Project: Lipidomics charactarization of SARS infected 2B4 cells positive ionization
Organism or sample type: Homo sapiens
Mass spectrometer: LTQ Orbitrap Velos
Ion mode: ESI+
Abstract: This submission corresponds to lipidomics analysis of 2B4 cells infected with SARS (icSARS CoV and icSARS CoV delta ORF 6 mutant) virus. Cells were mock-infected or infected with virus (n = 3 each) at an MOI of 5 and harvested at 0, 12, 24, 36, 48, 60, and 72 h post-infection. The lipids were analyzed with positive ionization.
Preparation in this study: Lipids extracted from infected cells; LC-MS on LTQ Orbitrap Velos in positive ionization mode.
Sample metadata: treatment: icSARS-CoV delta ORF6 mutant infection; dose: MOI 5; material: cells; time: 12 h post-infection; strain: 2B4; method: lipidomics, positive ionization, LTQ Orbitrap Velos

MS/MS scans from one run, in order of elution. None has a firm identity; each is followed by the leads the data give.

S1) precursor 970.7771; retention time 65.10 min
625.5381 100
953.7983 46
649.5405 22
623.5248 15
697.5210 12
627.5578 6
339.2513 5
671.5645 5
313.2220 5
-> Best ion formula, uncertain: C63H104NO6+. A better scan would help confirm this. Confidence 0.79.
Peak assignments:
- 339.2513 C20H35O4+
- 623.5248 C41H69NO3+•
- 649.5405 C43H71NO3+•
- 697.5210 C43H71NO6+•

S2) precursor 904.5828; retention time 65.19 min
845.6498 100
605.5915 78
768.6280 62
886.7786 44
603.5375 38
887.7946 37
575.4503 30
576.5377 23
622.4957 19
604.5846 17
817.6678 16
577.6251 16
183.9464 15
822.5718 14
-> Best ion formula, uncertain: C47H87NO13P+. A better scan would help confirm this.

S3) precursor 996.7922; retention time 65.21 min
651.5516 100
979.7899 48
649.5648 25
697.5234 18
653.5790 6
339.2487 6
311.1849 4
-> Best ion formula, uncertain: C65H106NO6+. Confidence 0.79.
Peak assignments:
- 339.2487 C20H35O4+
- 649.5648 C48H73+
- 651.5516 C40H75O6+
- 653.5790 C44H77O3+
- 697.5234 C43H71NO6+•
- 979.7899 C65H105NO5+•

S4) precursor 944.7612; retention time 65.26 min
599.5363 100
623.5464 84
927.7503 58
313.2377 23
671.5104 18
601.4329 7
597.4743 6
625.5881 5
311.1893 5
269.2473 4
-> Best ion formula, uncertain: C61H102NO6+. Confidence 0.86.
Peak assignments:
- 313.2377 C21H31NO+•
- 599.5363 C40H71O3+
- 625.5881 C43H77O2+
- 671.5104 C41H69NO6+•

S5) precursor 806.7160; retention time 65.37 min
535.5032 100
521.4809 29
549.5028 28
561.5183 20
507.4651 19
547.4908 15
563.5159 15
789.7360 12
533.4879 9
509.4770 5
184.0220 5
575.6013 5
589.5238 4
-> Best ion formula, uncertain: C50H96NO6+.
Peak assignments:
- 184.0220 C7H6NO5+
- 533.4879 C35H65O3+
- 535.5032 C35H67O3+
- 547.4908 C32H67O6+
- 561.5183 C37H69O3+

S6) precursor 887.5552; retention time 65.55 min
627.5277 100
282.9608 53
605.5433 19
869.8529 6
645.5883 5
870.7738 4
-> Likely the lipid PI 38:4 (C47H83O13P, [M+H]+). Confidence 0.73.
Peak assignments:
- 605.5433 C39H73O4+
- 627.5277 C41H71O4+

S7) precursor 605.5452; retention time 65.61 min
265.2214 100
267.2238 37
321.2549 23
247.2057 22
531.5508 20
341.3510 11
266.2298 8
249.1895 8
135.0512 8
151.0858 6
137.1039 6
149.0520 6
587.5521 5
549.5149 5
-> Best ion formula, uncertain: C39H73O4+. A better scan would help confirm this.

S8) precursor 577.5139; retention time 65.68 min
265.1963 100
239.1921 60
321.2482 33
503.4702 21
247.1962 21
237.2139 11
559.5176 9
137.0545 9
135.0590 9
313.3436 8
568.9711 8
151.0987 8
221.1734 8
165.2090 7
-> Best ion formula, uncertain: C37H69O4+. A better scan would help confirm this.
